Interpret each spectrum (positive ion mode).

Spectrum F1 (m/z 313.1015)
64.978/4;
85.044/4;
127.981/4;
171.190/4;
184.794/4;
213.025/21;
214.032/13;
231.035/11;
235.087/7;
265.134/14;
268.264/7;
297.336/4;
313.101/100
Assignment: Tentative formulas, best first: C17H17N2O2S+, score 0.23. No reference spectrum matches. Eluted at 4.5 min.

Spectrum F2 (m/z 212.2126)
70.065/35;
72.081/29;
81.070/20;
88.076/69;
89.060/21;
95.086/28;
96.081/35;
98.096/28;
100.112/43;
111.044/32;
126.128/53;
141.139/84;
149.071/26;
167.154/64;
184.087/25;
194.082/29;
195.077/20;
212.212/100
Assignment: C12H26N3+; most likely C12H25N3 as [M+H]+. No structure assigned. This scan alone may not settle the call. (p = 0.82). Eluted at 3.8 min.
Assigned peaks: 70.065 = C4H8N+; 72.081 = C4H10N+; 81.070 = C6H9+; 95.086 = C7H11+; 96.081 = C6H10N+; 98.096 = C6H12N+; 100.112 = C6H14N+; 126.128 = C8H16N+ (C4H10N2 lost); 141.139 = C8H17N2+ (C4H9N lost); 167.154 = C10H19N2+ (C2H7N lost); 212.212 = C12H26N3+ precursor

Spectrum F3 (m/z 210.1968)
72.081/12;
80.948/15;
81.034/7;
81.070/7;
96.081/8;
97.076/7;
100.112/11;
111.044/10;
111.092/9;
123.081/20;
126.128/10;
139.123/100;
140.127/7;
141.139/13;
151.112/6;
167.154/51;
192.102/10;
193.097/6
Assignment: Tentative composition C12H24N3+. (p = 0.89). Eluted at 4.4 min.
Assigned peaks: 72.081 = C4H10N+; 81.070 = C6H9+; 96.081 = C6H10N+; 97.076 = C5H9N2+; 100.112 = C6H14N+; 111.092 = C6H11N2+ (C6H13N lost); 126.128 = C8H16N+ (C4H8N2 lost); 139.123 = C8H15N2+ (C4H9N lost); 141.139 = C8H17N2+ (C4H7N lost); 167.154 = C10H19N2+ (C2H5N lost)

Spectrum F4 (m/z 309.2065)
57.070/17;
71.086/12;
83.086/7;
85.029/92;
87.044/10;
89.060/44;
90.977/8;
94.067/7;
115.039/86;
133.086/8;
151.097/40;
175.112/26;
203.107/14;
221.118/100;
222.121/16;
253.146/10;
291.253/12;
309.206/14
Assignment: C18H29O4+; most likely C18H28O4 as [M+H]+. No structure assigned. (p = 0.79). Eluted at 5.3 min.
Assigned peaks: 57.070 = C4H9+; 71.086 = C5H11+; 83.086 = C6H11+; 85.029 = C4H5O2+; 87.044 = C4H7O2+; 115.039 = C5H7O3+; 151.097 = C6H15O4+; 175.112 = C12H15O+; 221.118 = C13H17O3+ (C5H12O lost); 309.206 = C18H29O4+ precursor

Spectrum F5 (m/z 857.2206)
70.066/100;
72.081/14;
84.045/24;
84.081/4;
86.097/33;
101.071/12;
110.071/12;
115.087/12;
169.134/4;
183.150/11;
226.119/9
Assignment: By mass alone: 115.087 C5H11N2O+, 110.071 C5H8N3+, 101.071 C4H9N2O+, 86.097 C5H12N+, 84.045 C4H6NO+, 72.081 C4H10N+, 70.066 C4H8N+. Possible markers: 86.097 (leucine or isoleucine immonium), 84.045 (glutamate or glutamine fragment), 70.066 (proline immonium). No formula scored well. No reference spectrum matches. Eluted at 4.1 min.

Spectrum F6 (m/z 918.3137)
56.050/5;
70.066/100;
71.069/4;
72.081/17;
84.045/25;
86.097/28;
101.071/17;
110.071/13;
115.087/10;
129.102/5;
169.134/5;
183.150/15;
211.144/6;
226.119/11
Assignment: By mass alone: 129.102 C6H13N2O+, 115.087 C5H11N2O+, 110.071 C5H8N3+, 101.071 C4H9N2O+, 86.097 C5H12N+, 84.045 C4H6NO+, 72.081 C4H10N+, 70.066 C4H8N+, 56.050 C3H6N+. Possible markers: 86.097 (leucine or isoleucine immonium), 84.045 (glutamate or glutamine fragment), 70.066 (proline immonium). No formula scored well. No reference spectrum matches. Eluted at 4.6 min.

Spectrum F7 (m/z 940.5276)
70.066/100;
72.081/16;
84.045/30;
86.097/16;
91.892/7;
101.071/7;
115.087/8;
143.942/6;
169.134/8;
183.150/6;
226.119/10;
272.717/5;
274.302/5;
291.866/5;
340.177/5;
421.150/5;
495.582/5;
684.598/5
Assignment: By mass alone: 169.134 C9H17N2O+, 115.087 C5H11N2O+, 101.071 C4H9N2O+, 86.097 C5H12N+, 84.045 C4H6NO+, 72.081 C4H10N+, 70.066 C4H8N+. Possible markers: 86.097 (leucine or isoleucine immonium), 84.045 (glutamate or glutamine fragment), 70.066 (proline immonium). No formula scored well. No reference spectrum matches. Eluted at 4.2 min.

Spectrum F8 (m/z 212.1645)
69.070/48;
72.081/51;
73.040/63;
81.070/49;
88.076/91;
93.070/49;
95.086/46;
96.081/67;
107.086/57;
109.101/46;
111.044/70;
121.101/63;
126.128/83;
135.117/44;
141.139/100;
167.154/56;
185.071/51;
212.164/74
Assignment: Composition C12H22NO2+; not identified further. (p = 1.00). Eluted at 3.4 min.
Assigned peaks: 69.070 = C5H9+; 72.081 = C4H10N+; 81.070 = C6H9+; 88.076 = C4H10NO+; 93.070 = C7H9+; 95.086 = C7H11+; 96.081 = C6H10N+; 107.086 = C8H11+; 109.101 = C8H13+; 111.044 = C6H7O2+; 121.101 = C9H13+ (C3H9NO2 lost); 126.128 = C8H16N+ (C4H6O2 lost); 135.117 = C10H15+ (C2H7NO2 lost); 212.164 = C12H22NO2+ precursor

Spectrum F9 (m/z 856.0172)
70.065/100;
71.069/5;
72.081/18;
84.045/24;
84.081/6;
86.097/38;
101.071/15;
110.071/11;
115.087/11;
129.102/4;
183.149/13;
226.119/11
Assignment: By mass alone: 115.087 C5H11N2O+, 110.071 C5H8N3+, 101.071 C4H9N2O+, 86.097 C5H12N+, 84.081 C5H10N+, 84.045 C4H6NO+, 72.081 C4H10N+, 70.065 C4H8N+. Possible markers: 86.097 (leucine or isoleucine immonium), 84.045 (glutamate or glutamine fragment), 70.065 (proline immonium). No formula scored well. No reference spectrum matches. Eluted at 4.0 min.

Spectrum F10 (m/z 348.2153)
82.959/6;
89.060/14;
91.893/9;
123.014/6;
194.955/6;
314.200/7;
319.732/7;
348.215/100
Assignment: Tentative composition C18H31NNaO4+. This scan alone may not settle the call. Eluted at 5.5 min.

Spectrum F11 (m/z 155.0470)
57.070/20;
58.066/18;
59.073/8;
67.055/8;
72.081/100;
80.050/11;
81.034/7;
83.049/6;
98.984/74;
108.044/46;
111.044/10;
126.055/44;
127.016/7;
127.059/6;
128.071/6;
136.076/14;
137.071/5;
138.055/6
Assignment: Composition C4H12O4P+; not identified further. Possibly formed in the source. Much of the strong signal is not assigned to this ion. Eluted at 2.9 min.

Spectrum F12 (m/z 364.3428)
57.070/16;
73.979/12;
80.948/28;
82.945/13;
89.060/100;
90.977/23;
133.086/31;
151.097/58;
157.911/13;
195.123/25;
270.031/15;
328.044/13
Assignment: Tentative composition C20H46NO4+. This scan alone may not settle the call. (p = 0.74). Eluted at 5.8 min.
Assigned peaks: 57.070 = C4H9+; 151.097 = C6H15O4+
Candidates for C20H42O4 [M+NH4]+, with the chance of each: 2-[2-(2-tetradecoxyethoxy)ethoxy]ethanol, CCCCCCCCCCCCCCOCCOCCOCCO (25%); other (75%)

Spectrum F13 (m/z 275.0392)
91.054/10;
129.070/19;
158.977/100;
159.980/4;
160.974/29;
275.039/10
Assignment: Tentative composition C16H13Cl2+. (p = 0.80). Eluted at 3.7 min.
Assigned peaks: 91.054 = C7H7+; 129.070 = C10H9+; 158.977 = C7H5Cl2+; 275.039 = C16H13Cl2+ precursor

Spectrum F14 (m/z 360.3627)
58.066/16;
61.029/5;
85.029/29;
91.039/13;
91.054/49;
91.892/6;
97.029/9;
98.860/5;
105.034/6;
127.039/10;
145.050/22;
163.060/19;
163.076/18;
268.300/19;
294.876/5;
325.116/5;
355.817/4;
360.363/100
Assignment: By mass alone: 145.050 C6H9O4+, 127.039 C6H7O3+, 97.029 C5H5O2+, 91.054 C7H7+, 91.039 C3H7O3+, 85.029 C4H5O2+, 61.029 C2H5O2+, 58.066 C3H8N+. Possible markers: 91.054 (benzyl or tropylium). No formula scored well. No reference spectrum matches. Eluted at 5.8 min.

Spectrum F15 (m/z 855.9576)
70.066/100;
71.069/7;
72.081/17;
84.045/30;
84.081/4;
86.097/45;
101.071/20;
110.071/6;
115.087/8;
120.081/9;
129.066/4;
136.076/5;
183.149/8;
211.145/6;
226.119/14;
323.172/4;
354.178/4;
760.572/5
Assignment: By mass alone: 136.076 C8H10NO+, 120.081 C8H10N+, 115.087 C5H11N2O+, 110.071 C5H8N3+, 101.071 C4H9N2O+, 86.097 C5H12N+, 84.045 C4H6NO+, 72.081 C4H10N+, 70.066 C4H8N+. Possible markers: 86.097 (leucine or isoleucine immonium), 84.045 (glutamate or glutamine fragment), 70.066 (proline immonium). No formula scored well. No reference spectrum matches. Eluted at 4.1 min.

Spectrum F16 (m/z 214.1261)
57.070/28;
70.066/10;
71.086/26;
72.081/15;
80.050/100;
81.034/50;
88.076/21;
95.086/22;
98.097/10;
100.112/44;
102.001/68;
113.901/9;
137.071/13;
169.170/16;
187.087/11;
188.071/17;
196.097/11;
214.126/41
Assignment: Likely Octhilinone, CCCCCCCCn1sccc1=O (C11H19NOS, [M+H]+). (p = 0.71). Eluted at 4.4 min.
Assigned peaks: 57.070 = C4H9+ (piece *CCCC); 70.066 = C4H8N+; 71.086 = C5H11+ (piece *CCCCC); 72.081 = C4H10N+; 80.050 = C5H6N+; 81.034 = C5H5O+; 88.076 = C4H10NO+; 95.086 = C7H11+; 98.097 = C6H12N+; 100.112 = C6H14N+; 102.001 = C3H4NOS+; 214.126 = C11H20NOS+ precursor
Candidates for C11H19NOS [M+H]+, with the chance of each: Octhilinone, CCCCCCCCn1sccc1=O (71%); CCCCCCCCOC(=S)CC#N (in silico) (5%); other (24%)

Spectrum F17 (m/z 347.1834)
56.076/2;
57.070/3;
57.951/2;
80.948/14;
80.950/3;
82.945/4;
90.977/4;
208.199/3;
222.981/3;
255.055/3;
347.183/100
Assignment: Tentative composition C18H28NaO5+. This ion alone may not settle the call. Eluted at 5.0 min.

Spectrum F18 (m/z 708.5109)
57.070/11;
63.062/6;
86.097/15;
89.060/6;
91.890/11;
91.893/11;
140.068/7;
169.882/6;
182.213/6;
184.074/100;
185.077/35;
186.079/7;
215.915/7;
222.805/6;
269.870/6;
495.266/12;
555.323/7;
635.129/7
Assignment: By mass alone: 89.060 C4H9O2+, 86.097 C5H12N+. No formula scored well. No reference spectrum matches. Eluted at 6.1 min.

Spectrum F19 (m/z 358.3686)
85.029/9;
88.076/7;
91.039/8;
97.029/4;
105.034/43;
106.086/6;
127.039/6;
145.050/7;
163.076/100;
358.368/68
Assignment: Composition C22H48NO2+; not identified further. Eluted at 5.4 min.

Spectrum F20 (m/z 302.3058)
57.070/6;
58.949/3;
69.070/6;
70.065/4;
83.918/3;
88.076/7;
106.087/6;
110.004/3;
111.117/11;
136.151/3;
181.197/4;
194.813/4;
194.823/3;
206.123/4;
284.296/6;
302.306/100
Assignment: C18H40NO2+; most likely C18H39NO2 as [M+H]+. No structure assigned. (p = 0.76). Eluted at 4.7 min.
Assigned peaks: 57.070 = C4H9+; 69.070 = C5H9+; 70.065 = C4H8N+; 88.076 = C4H10NO+; 106.087 = C4H12NO2+; 111.117 = C8H15+; 284.296 = C18H38NO+ (H2O lost); 302.306 = C18H40NO2+ precursor
Candidates, with the chance of each: 2,2'-(Tetradecylimino)diethanol, CCCCCCCCCCCCCCN(CCO)CCO as [M+H]+ (20%); stearic acid, CCCCCCCCCCCCCCCCCC(=O)O as [M+NH4]+ (5%); other (75%)

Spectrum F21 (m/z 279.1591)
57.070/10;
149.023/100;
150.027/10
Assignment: C16H23O4+; most likely C16H22O4 as [M+H]+. No structure assigned. Class: Benzene and substituted derivatives. (p = 1.00). Eluted at 5.6 min.
Assigned peaks: 57.070 = C4H9+; 149.023 = C8H5O3+
Candidates for C16H22O4 [M+H]+, with the chance of each: Dibutyl phthalate, CCCCOC(=O)c1ccccc1C(=O)OCCCC (30%); Diisobutyl phthalate, CC(C)COC(=O)c1ccccc1C(=O)OCC(C)C (6%); other (64%)

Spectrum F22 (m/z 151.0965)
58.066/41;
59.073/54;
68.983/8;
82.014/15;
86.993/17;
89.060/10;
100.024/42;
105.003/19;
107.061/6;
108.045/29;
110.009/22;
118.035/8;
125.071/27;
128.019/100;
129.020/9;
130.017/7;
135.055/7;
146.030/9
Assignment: Tentative composition C6H15O4+. Possibly formed in the source. Much of the strong signal is not assigned to this ion. Eluted at 5.8 min.

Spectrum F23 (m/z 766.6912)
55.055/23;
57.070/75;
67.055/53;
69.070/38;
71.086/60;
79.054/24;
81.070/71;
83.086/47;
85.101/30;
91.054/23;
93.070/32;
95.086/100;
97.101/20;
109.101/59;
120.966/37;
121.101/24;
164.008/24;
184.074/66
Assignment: By mass alone: 121.101 C9H13+, 109.101 C8H13+, 97.101 C7H13+, 95.086 C7H11+, 93.070 C7H9+, 91.054 C7H7+, 85.101 C6H13+, 83.086 C6H11+, 81.070 C6H9+, 79.054 C6H7+, 71.086 C5H11+, 69.070 C5H9+, 67.055 C5H7+. Possible markers: 91.054 (benzyl or tropylium). No formula scored well. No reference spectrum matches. Eluted at 6.2 min.

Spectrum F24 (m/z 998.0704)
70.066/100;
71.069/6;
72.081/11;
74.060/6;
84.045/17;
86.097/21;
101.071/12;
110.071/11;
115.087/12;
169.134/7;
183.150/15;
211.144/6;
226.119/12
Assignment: By mass alone: 169.134 C9H17N2O+, 115.087 C5H11N2O+, 110.071 C5H8N3+, 101.071 C4H9N2O+, 86.097 C5H12N+, 84.045 C4H6NO+, 74.060 C3H8NO+, 72.081 C4H10N+, 70.066 C4H8N+. Possible markers: 86.097 (leucine or isoleucine immonium), 84.045 (glutamate or glutamine fragment), 70.066 (proline immonium). No formula scored well. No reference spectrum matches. Eluted at 4.2 min.

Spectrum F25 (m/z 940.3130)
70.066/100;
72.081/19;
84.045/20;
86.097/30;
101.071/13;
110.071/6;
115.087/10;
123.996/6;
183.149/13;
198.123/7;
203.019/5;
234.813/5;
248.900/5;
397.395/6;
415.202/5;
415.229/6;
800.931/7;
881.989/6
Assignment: By mass alone: 115.087 C5H11N2O+, 110.071 C5H8N3+, 101.071 C4H9N2O+, 86.097 C5H12N+, 84.045 C4H6NO+, 72.081 C4H10N+, 70.066 C4H8N+. Possible markers: 86.097 (leucine or isoleucine immonium), 84.045 (glutamate or glutamine fragment), 70.066 (proline immonium). No formula scored well. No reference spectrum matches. Eluted at 4.2 min.

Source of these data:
Sample origin: Homo sapiens
MS platform: Q Exactive
Sample metadata: material: human milk
